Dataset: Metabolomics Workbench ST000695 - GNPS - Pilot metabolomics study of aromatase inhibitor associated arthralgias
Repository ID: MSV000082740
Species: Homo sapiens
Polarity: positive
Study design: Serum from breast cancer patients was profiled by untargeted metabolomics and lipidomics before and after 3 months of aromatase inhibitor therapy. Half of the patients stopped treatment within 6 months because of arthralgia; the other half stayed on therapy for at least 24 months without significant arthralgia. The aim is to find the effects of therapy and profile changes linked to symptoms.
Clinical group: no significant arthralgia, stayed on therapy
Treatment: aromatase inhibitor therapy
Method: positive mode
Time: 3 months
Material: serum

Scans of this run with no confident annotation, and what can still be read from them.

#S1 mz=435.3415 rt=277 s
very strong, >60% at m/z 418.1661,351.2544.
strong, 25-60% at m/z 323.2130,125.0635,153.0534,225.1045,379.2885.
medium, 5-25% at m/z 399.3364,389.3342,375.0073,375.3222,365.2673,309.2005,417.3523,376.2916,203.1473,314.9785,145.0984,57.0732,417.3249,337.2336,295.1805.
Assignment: Tentative composition C27H47O4+. This scan alone may not settle the call.

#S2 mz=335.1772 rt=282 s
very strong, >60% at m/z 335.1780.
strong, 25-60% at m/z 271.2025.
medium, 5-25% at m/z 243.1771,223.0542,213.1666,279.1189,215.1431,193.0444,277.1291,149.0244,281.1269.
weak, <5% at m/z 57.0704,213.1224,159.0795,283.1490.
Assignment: Tentative composition C19H28O3P+. May be an in-source fragment.

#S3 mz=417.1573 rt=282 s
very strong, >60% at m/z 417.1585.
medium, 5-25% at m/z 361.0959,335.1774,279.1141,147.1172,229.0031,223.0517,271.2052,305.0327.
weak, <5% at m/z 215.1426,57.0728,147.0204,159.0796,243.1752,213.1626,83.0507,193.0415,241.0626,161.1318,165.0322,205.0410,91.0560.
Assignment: [M+H]+ of C19H30O6P2, probably CC(C)(C)c1ccc(OP2OCC3(COP(O)OC3)CO2)c(C(C)(C)C)c1. Estimated probability 0.79.
Ranked candidates for C19H30O6P2 [M+H]+: 79% CC(C)(C)c1ccc(OP2OCC3(COP(O)OC3)CO2)c(C(C)(C)C)c1; 21% other
Assigned peaks: 83.0507 = C5H7O+; 147.0204 = C5H8O3P+; 147.1172 = C11H15+; 159.0796 = C11H11O+; 161.1318 = C12H17+; 213.1626 = C16H21+; 215.1426 = C15H19O+; 229.0031 = C5H11O6P2+; 243.1752 = C17H23O+; 305.0327 = C11H15O6P2+; 335.1774 = C19H28O3P+ (H3O3P lost); 361.0959 = C15H23O6P2+ (C4H8 lost); 417.1585 = C19H31O6P2+ precursor

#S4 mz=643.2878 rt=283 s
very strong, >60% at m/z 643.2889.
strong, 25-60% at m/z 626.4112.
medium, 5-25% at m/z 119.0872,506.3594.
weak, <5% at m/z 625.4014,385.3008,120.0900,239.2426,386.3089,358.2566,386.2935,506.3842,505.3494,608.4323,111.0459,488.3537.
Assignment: Tentative composition C33H50NaO7P2+. Another ion of the same compound would help confirm this.

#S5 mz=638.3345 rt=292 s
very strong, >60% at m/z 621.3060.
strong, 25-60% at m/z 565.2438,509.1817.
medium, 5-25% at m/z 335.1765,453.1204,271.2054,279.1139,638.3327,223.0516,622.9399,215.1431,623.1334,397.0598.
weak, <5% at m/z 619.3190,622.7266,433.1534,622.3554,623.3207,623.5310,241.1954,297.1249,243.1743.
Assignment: Tentative composition C33H54NO7P2+. Another ion of the same compound would help confirm this.

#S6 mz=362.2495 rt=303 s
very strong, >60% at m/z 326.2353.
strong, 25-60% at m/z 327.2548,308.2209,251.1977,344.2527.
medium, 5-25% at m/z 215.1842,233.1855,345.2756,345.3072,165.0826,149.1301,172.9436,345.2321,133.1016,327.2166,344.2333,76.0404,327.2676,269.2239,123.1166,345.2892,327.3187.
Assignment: Composition C18H36NO6+; not identified further. This scan alone may not settle the call.

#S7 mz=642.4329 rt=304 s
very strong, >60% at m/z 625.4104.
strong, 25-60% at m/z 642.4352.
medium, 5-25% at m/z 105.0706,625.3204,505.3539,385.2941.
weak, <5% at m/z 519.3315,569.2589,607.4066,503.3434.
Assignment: Tentative composition C38H60NO7+. Estimated probability 0.51.
Ranked candidates for C38H56O7 [M+NH4]+: 10% CCCCCCCCCCCCCCCC(=O)OCC(O)C1OC(c2ccc(C)cc2)OC2COC(c3ccc(C)cc3)OC21 (in silico); 90% other
Assigned peaks: 105.0706 = C8H9+; 385.2941 = C22H41O5+; 505.3539 = C30H49O6+; 625.4104 = C38H57O7+ (NH3 lost); 642.4352 = C38H60NO7+ precursor

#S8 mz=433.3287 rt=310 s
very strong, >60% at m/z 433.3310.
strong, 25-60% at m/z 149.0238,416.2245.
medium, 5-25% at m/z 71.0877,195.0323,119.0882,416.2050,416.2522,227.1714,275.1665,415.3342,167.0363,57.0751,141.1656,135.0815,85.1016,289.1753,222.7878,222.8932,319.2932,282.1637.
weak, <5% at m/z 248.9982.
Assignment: Composition C27H45O4+; not identified further. This scan alone may not settle the call.

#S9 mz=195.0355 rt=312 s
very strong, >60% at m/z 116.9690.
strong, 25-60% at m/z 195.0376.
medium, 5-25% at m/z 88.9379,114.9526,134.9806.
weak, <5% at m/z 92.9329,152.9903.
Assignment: Likely inorganic or metal-containing ion. Estimated probability 0.80.

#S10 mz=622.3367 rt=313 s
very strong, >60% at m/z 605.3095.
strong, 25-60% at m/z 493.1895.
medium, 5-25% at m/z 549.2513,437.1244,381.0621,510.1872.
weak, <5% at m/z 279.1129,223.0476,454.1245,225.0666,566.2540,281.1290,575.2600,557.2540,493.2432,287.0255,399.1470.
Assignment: Tentative composition C33H54NO6P2+.

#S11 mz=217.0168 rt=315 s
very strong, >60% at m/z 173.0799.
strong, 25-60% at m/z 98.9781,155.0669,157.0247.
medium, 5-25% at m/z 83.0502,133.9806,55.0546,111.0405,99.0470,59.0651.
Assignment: Small ions: 83.0502 C5H7O+, 55.0546 C4H7+. No confident formula. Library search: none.

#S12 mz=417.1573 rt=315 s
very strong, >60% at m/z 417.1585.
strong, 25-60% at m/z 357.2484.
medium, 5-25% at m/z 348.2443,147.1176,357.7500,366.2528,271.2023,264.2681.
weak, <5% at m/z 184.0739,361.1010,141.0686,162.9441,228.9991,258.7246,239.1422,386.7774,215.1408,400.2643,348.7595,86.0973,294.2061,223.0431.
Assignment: Tentative composition C19H31O6P2+.

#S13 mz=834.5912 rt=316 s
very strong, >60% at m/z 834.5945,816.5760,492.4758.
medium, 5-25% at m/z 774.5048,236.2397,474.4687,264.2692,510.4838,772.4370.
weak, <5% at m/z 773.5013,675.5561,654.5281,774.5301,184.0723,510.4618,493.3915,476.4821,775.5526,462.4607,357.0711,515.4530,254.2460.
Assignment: Composition C44H84NO13+; not identified further. Estimated probability 0.99.
Assigned peaks: 236.2397 = C16H30N+; 264.2692 = C18H34N+; 474.4687 = C32H60NO+; 492.4758 = C32H62NO2+; 675.5561 = C42H75O6+; 834.5945 = C44H84NO13+ precursor

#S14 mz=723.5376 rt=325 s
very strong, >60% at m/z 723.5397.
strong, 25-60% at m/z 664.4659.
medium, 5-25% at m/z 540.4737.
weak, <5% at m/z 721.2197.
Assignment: Tentatively the lipid SM 34:2;O2 (C39H77N2O6P, [M+Na]+). Estimated probability 0.56.
Assigned peaks: 664.4659 = C36H68NNaO6P+ (C3H9N lost); 723.5397 = C39H77N2NaO6P+ precursor

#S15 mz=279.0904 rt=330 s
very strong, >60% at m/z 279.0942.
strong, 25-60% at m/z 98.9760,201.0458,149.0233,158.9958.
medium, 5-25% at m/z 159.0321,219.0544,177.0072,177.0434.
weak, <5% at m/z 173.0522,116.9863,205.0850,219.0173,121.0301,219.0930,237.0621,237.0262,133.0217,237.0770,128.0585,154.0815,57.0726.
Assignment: Likely metal adduct ion. Estimated probability 0.56.

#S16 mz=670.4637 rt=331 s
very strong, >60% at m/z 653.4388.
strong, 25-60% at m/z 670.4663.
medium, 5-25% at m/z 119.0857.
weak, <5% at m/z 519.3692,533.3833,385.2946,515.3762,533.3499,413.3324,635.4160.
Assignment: Ion C40H64NO7+, likely [M+NH4]+ of C40H60O7; structure open. Estimated probability 0.79.
Ranked candidates for C40H60O7 [M+NH4]+: 30% CCCCCCCCCCCCCCCCCC(=O)OCC(O)C1OC(c2ccc(C)cc2)OC2COC(c3ccc(C)cc3)OC21; 3% CCCCCCCCCCCCCCCCCC(=O)OCC(O)C1OC(c2ccc(C)c(C)c2)OC2COC(c3ccccc3)OC21 (in silico); 3% CCCCCCCCCCCCCCCC(=O)OCC(O)C1OC(c2ccc(CC)cc2)OC2COC(c3ccc(CC)cc3)OC21 (in silico); 64% other
Assigned peaks: 119.0857 = C9H11+; 653.4388 = C40H61O7+ (NH3 lost); 670.4663 = C40H64NO7+ precursor

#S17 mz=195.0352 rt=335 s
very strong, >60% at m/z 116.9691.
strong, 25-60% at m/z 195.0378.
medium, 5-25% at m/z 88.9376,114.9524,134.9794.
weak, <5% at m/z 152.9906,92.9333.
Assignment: Likely inorganic or metal-containing ion. Estimated probability 0.80.

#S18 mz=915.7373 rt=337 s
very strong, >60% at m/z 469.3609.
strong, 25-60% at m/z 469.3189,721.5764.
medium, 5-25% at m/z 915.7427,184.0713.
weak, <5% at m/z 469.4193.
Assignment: Tentative composition C58H100NaO6+. Another ion of the same compound would help confirm this.

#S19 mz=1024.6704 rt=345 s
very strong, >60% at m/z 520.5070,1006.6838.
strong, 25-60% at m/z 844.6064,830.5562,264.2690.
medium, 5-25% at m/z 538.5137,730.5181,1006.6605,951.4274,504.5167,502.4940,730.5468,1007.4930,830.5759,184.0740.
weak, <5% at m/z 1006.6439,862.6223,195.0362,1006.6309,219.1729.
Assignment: Tentative composition C52H98NO18+.

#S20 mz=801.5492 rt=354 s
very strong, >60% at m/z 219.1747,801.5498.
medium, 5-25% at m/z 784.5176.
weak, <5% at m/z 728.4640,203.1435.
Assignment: Tentatively Irganox 3114, CC(C)(C)c1cc(Cn2c(=O)n(Cc3cc(C(C)(C)C)c(O)c(C(C)(C)C)c3)c(=O)n(Cc3cc(C(C)(C)C)c(O)c(C(C)(C)C)c3)c2=O)cc(C(C)(C)C)c1O (C48H69N3O6, [M+NH4]+). Estimated probability 0.65.
Ranked candidates for C48H69N3O6 [M+NH4]+: 65% Irganox 3114, CC(C)(C)c1cc(Cn2c(=O)n(Cc3cc(C(C)(C)C)c(O)c(C(C)(C)C)c3)c(=O)n(Cc3cc(C(C)(C)C)c(O)c(C(C)(C)C)c3)c2=O)cc(C(C)(C)C)c1O; 35% other
Assigned peaks: 219.1747 = C15H23O+; 801.5498 = C48H73N4O6+ precursor

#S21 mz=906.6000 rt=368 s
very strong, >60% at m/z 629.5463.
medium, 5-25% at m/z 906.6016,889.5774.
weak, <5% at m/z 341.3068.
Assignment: Tentatively the lipid PI 38:3 (C47H85O13P, [M+NH4]+). Estimated probability 0.50.
Assigned peaks: 889.5774 = C47H86O13P+ (NH3 lost); 906.6016 = C47H89NO13P+ precursor

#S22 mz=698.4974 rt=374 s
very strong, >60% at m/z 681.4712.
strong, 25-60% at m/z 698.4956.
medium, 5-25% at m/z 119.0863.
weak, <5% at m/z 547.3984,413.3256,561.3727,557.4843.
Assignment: Tentative composition C42H68NO7+. Estimated probability 0.58.
Ranked candidates for C42H64O7 [M+NH4]+: 14% CCCCCCCCCCCCCCCCCC(=O)OCC(O)C1OC(c2ccc(C)c(C)c2)OC2COC(c3ccc(C)c(C)c3)OC21; 86% other
Assigned peaks: 119.0863 = C9H11+; 547.3984 = C33H55O6+; 681.4712 = C42H65O7+ (NH3 lost); 698.4956 = C42H68NO7+ precursor
